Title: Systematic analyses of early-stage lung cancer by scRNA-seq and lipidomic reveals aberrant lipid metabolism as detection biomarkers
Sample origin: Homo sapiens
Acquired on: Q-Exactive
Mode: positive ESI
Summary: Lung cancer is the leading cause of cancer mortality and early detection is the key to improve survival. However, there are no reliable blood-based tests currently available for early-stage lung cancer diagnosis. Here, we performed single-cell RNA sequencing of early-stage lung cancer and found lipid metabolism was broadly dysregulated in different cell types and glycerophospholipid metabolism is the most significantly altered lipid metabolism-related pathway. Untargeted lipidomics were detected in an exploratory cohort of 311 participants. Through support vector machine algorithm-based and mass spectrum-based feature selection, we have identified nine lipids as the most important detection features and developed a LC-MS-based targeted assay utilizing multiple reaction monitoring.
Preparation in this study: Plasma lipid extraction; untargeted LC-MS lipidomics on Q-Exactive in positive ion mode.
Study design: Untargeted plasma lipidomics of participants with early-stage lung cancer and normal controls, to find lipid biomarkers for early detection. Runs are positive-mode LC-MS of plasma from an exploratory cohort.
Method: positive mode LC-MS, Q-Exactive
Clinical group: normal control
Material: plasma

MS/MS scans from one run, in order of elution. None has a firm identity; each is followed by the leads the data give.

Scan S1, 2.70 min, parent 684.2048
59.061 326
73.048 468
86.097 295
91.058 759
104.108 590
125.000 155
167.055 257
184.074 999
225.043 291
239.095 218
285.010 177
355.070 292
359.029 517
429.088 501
Likely siloxane background ion. (p = 0.95)

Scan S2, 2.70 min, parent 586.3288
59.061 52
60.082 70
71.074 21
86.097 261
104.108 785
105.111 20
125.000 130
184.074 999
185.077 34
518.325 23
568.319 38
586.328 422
By mass alone: 104.108 C5H14NO+, 86.097 C5H12N+, 60.082 C3H10N+, 59.061 C2H7N2+. Often a marker: 104.108 (choline); isomers are possible. Candidate ion formulas, none certain: C35H44N3O5+, score 0.23.

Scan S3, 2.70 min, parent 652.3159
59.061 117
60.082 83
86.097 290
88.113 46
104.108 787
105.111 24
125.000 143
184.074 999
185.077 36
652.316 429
By mass alone: 104.108 C5H14NO+, 86.097 C5H12N+, 60.082 C3H10N+, 59.061 C2H7N2+. Often a marker: 104.108 (choline); isomers are possible.

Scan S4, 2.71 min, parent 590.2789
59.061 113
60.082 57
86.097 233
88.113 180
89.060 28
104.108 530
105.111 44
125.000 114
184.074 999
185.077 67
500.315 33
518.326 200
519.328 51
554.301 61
Candidate ion formulas, none certain: C32H45KN3O3S+, score 0.56. If right, neutral C32H45N3O3S, [M+K]+. If C32H45KN3O3S+: peaks explained: 104.108 C5H14NO+, 88.113 C5H14N+, 86.097 C5H12N+, 60.082 C3H10N+, 59.061 C2H7N2+.

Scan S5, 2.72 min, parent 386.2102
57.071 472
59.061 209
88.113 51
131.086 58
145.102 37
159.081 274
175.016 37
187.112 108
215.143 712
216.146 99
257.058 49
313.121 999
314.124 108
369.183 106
By mass alone: 131.086 C10H11+, 88.113 C5H14N+, 59.061 C2H7N2+, 57.071 C4H9+. Candidate ion formulas, none certain: C21H28N3O4+, score 0.26.

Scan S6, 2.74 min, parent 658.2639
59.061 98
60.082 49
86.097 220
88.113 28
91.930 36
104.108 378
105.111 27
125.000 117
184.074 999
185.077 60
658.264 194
By mass alone: 104.108 C5H14NO+, 86.097 C5H12N+, 59.061 C2H7N2+. Often a marker: 104.108 (choline); isomers are possible.

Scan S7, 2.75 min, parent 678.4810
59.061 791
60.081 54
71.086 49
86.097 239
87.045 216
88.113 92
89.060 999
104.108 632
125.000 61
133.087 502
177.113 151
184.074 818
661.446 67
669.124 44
By mass alone: 104.108 C5H14NO+, 89.060 C4H9O2+, 88.113 C5H14N+, 87.045 C4H7O2+, 86.097 C5H12N+, 60.081 C3H10N+, 59.061 C2H7N2+. Often a marker: 104.108 (choline), 89.060 (polyethylene glycol unit); isomers are possible.

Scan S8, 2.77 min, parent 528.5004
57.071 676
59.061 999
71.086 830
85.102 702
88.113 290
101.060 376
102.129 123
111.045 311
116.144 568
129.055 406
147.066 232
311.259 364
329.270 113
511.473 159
Ion formula C32H66NO4+; adduct and structure open. Likely class: Fatty Acyls. (p = 0.95).
Peaks:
- m/z 57.071 C4H9+
- m/z 71.086 C5H11+
- m/z 85.102 C6H13+
- m/z 101.060 C5H9O2+
- m/z 111.045 C6H7O2+
- m/z 129.055 C6H9O3+
- m/z 147.066 C6H11O4+
- m/z 329.270 C19H37O4+
- m/z 511.473 C32H63O4+ (NH3 lost)
